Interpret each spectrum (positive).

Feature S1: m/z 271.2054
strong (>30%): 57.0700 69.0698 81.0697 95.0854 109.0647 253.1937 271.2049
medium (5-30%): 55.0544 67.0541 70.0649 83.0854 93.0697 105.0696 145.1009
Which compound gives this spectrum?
Small ions: 145.1009 C11H13+, 109.0647 C7H9O+, 105.0696 C8H9+, 95.0854 C7H11+, 93.0697 C7H9+, 83.0854 C6H11+, 81.0697 C6H9+, 70.0649 C4H8N+, 69.0698 C5H9+, 67.0541 C5H7+, 57.0700 C4H9+, 55.0544 C4H7+. Formula: undetermined. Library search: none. Retention 0.2 min.

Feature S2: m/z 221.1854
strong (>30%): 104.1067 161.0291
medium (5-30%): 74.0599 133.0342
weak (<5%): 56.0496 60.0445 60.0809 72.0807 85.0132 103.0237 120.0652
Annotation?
Best ion formula, uncertain: C10H25N2O3+. Another ion of the same compound would help confirm this. Confidence 0.80. Retention 0.3 min.
Peaks:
  104.1067 C5H14NO+
  74.0599 C3H8NO+

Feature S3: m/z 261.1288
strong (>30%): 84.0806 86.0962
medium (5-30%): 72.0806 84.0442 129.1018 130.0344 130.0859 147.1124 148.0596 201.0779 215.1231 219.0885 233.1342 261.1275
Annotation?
Neutral losses: CH2O2 to 215.1231. Formula: undetermined. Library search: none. Retention 0.3 min.

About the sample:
Source: Mus musculus
Acquired on: Q Exactive
Preparation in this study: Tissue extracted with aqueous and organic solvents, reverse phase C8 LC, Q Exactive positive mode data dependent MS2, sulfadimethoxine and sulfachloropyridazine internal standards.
Sample: method: C8 reverse phase, positive mode, Q Exactive ddMS2; time: 12 days post infection; treatment: Trypanosoma cruzi infection; material: small intestine contents
Title: Mice GIMap Small-Intestine Positive
